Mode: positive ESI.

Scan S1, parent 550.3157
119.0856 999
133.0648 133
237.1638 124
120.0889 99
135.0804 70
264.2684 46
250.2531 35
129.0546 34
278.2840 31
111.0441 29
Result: Tentative composition C26H49NO9P+. The call may need more than this one scan. Retention time: 420 s.

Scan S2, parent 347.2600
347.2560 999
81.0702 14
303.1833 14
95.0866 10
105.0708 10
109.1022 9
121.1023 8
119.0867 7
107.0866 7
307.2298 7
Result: The ion is C22H35O3+. This scan alone may not settle the call. Retention time: 422 s.

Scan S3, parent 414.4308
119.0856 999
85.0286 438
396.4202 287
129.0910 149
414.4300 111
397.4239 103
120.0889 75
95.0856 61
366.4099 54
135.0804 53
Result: Precursor loses H2O to 396.4202. Fragment formulas: 396.4202 C26H54NO+, 129.0910 C7H13O2+. C26H56NO2+; most likely C26H55NO2 as [M+H]+. No structure assigned. Retention time: 424 s.

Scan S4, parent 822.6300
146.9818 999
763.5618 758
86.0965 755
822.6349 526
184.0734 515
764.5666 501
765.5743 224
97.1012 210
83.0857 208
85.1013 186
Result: Low-mass fragments fit 97.1012 C7H13+, 86.0965 C5H12N+, 85.1013 C6H13+, 83.0857 C6H11+. Retention time: 426 s.

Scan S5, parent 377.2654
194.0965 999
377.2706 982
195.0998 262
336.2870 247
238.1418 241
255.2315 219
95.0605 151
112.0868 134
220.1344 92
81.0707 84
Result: Low-mass fragments fit 112.0868 C5H10N3+, 95.0605 C5H7N2+, 81.0707 C6H9+. Retention time: 427 s.

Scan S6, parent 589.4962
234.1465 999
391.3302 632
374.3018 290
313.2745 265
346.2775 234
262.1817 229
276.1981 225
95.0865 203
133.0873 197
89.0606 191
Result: Low-mass fragments fit 89.0606 C4H9O2+. Retention time: 429 s.

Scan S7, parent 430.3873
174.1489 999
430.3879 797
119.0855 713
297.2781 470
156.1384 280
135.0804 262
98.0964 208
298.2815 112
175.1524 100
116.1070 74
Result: Fragment formulas: 174.1489 C9H20NO2+, 119.0855 C9H11+. C25H52NO4+; most likely C25H51NO4 as [M+H]+. No structure assigned. Retention time: 432 s.
Candidates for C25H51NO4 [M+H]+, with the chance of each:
  CCCCCCCCCCCCCCCC(=O)OC(C)CN(CC(C)O)CC(C)O (in silico) (19%)
  none of these (81%)

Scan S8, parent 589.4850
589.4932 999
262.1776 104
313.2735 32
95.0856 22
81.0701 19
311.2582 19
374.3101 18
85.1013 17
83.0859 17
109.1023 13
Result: Low-mass fragments fit 95.0856 C7H11+, 85.1013 C6H13+, 83.0859 C6H11+, 81.0701 C6H9+. Retention time: 435 s.

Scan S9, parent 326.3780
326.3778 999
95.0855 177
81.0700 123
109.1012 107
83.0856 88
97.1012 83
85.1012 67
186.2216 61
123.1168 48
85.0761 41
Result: Tentative composition C22H48N+. This scan alone may not settle the call. Retention time: 444 s.

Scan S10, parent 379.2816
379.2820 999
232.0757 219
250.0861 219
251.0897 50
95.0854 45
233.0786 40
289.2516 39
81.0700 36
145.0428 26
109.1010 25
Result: The ion is C21H40NaO4+. Another ion of the same compound would help confirm this. Retention time: 444 s.

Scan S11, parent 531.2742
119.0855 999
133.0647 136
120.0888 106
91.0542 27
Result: Low-mass fragments fit 119.0855 C9H11+. Ranked ion formulas (unconfirmed): C25H43N2O8S+, score 0.09. Retention time: 444 s.

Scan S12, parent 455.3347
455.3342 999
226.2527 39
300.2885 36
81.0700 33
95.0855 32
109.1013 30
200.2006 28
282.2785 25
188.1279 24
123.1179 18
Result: Low-mass fragments fit 109.1013 C8H13+, 95.0855 C7H11+, 81.0700 C6H9+. Retention time: 446 s.

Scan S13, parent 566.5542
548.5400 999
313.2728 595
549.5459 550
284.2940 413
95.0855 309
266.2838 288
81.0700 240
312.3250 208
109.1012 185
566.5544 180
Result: Low-mass fragments fit 109.1012 C8H13+, 95.0855 C7H11+, 81.0700 C6H9+. Retention time: 447 s.

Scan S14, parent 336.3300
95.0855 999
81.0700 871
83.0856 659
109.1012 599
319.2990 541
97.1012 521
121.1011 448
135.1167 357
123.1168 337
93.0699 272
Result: Low-mass fragments fit 109.1012 C8H13+, 97.1012 C7H13+, 95.0855 C7H11+, 93.0699 C7H9+, 83.0856 C6H11+, 81.0700 C6H9+. Retention time: 447 s.

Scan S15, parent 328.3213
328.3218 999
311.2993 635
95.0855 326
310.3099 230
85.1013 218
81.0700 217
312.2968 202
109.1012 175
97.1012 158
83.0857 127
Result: Precursor loses H2O to 310.3099. Fragments: 310.3099 C20H40NO+, 95.0855 C7H11+. The ion is C20H42NO2+. Retention time: 448 s.

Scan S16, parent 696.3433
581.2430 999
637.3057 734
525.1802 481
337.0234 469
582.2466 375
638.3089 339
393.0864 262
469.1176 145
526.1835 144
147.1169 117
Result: Low-mass fragments fit 147.1169 C11H15+. Retention time: 449 s.

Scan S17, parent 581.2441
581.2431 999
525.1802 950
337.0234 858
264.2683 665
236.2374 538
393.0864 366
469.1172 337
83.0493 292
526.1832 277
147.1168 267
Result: Precursor loses C4H8 to 525.1802. Low-mass fragments fit 147.1168 C11H15+, 83.0493 C5H7O+. Retention time: 450 s.

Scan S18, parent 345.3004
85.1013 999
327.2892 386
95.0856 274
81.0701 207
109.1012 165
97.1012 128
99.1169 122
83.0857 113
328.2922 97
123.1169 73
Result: Precursor loses H2O to 327.2892. Tentatively the lipid MG 17:0 (C20H40O4, [M+H]+). This scan alone may not settle the call. Retention time: 452 s.

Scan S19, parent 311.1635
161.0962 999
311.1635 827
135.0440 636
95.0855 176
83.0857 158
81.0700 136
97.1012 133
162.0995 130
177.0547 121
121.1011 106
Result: Main product ions: 161.0962 C11H13O+, 135.0440 C8H7O2+. Likely Avobenzone, COc1ccc(C(=O)CC(=O)c2ccc(C(C)(C)C)cc2)cc1 or a close isomer (C20H22O3, [M+H]+). Retention time: 452 s.
Candidates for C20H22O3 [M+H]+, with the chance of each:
  Avobenzone, COc1ccc(C(=O)CC(=O)c2ccc(C(C)(C)C)cc2)cc1 (27%)
  none of these (73%)

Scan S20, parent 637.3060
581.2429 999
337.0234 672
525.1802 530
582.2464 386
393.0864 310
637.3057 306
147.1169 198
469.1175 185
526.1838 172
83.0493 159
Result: Precursor loses C4H8 to 581.2429. Assigned ions: 581.2429 C29H43O8P2+, 525.1802 C25H35O8P2+, 337.0234 C11H15O8P2+. Tentative composition C33H51O8P2+. Retention time: 454 s.
Candidates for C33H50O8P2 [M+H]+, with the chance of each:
  CC(C)(C)c1ccc(OP2(=O)OCC3(CO2)COP(=O)(Oc2ccc(C(C)(C)C)cc2C(C)(C)C)OC3)c(C(C)(C)C)c1 (47%)
  none of these (53%)

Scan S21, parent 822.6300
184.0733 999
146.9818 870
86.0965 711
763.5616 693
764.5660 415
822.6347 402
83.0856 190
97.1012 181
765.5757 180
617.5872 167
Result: Low-mass fragments fit 97.1012 C7H13+, 86.0965 C5H12N+, 83.0856 C6H11+. Retention time: 464 s.

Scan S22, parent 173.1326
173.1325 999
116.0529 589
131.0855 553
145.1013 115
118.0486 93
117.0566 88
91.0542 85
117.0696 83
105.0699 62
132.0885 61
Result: Precursor loses C2H4 to 145.1013, C3H6 to 131.0855, C4H8 to 117.0696, C5H8 to 105.0699. Peaks explained: 145.1013 C11H13+, 131.0855 C10H11+. The ion is C13H17+. Retention time: 466 s.

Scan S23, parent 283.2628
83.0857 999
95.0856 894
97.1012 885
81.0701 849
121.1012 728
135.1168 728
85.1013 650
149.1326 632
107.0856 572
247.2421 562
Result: Precursor loses 2 H2O to 247.2421. Peaks explained: 149.1326 C11H17+, 97.1012 C7H13+, 95.0856 C7H11+, 85.1013 C6H13+, 83.0857 C6H11+, 81.0701 C6H9+. C18H35O2+; most likely C18H34O2 as [M+H]+. No structure assigned. Class: Fatty Acyls. Retention time: 467 s.

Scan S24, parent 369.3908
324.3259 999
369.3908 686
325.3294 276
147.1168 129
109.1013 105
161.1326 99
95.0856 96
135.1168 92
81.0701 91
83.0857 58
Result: Low-mass fragments fit 161.1326 C12H17+, 147.1168 C11H15+, 109.1013 C8H13+, 95.0856 C7H11+, 83.0857 C6H11+, 81.0701 C6H9+. Retention time: 467 s.

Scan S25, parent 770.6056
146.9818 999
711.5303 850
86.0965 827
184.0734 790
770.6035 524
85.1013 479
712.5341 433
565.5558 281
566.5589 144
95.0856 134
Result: Precursor loses C3H9N to 711.5303. Tentatively the lipid PC O-34:0 (C42H86NO7P, [M+Na]+). Another ion of the same compound would help confirm this. Retention time: 469 s.

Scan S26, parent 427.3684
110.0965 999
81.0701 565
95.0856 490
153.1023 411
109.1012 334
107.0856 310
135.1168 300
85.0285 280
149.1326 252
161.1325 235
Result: Ranked ion formulas (unconfirmed): C28H47N2O+, score 0.52. If right, neutral C28H46N2O, [M+H]+. Assuming C28H47N2O+: main product ions: 153.1023 C8H13N2O+, 110.0965 C7H12N+, 95.0856 C7H11+, 81.0701 C6H9+. Retention time: 470 s.

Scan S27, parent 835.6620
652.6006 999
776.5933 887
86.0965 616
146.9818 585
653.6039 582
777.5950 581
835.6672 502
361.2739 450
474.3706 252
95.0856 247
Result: Likely the lipid SM 42:2;O2 (C47H93N2O6P, [M+Na]+). This scan alone may not settle the call. Retention time: 471 s.

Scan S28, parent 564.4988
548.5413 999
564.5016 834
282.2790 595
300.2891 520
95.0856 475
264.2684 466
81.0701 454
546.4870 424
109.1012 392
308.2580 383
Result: Precursor loses H2O to 546.4870. Low-mass fragments fit 109.1012 C8H13+, 95.0856 C7H11+, 81.0701 C6H9+. Retention time: 471 s.

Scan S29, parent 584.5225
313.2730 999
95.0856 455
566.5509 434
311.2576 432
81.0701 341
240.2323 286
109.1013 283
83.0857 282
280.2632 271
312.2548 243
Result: Tentative composition C35H70NO5+. This scan alone may not settle the call. Retention time: 471 s.

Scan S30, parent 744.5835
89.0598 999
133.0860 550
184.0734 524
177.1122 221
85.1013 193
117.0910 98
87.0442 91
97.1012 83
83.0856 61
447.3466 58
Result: Low-mass fragments fit 97.1012 C7H13+, 89.0598 C4H9O2+, 87.0442 C4H7O2+, 85.1013 C6H13+, 83.0856 C6H11+. Retention time: 472 s.

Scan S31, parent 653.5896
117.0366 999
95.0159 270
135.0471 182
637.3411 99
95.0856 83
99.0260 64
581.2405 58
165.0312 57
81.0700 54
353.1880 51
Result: Low-mass fragments fit 95.0856 C7H11+, 81.0700 C6H9+. Retention time: 473 s.

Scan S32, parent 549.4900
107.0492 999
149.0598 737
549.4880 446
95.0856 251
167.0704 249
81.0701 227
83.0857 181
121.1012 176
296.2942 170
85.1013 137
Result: Tentative composition C35H65O4+. This scan alone may not settle the call. Retention time: 475 s.

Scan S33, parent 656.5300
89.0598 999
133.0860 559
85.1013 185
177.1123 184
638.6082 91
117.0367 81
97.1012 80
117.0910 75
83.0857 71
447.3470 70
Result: Assigned ions: 97.1012 C7H13+, 85.1013 C6H13+. Tentatively CCCCCCCCCCCCCCCCOCCOCCOCCOCCOCCOCCOCCOCCOCCO or a related isomer (C34H70O10, [M+NH4]+). Class: Organooxygen compounds. Retention time: 477 s.
Candidates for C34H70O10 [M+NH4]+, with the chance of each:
  CCCCCCCCCCCCCCCCOCCOCCOCCOCCOCCOCCOCCOCCOCCO (64%)
  none of these (36%)

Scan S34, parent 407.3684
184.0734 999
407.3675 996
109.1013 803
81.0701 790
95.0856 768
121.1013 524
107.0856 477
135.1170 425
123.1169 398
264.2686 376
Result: Low-mass fragments fit 109.1013 C8H13+, 107.0856 C8H11+, 95.0856 C7H11+, 81.0701 C6H9+. Retention time: 481 s.

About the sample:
The study covers: Homo sapiens, Propionibacterium acnes
MS platform: Q Exactive
Preparation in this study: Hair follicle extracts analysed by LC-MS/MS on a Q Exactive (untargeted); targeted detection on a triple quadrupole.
Title: hair follicles propimycin detection
Keywords: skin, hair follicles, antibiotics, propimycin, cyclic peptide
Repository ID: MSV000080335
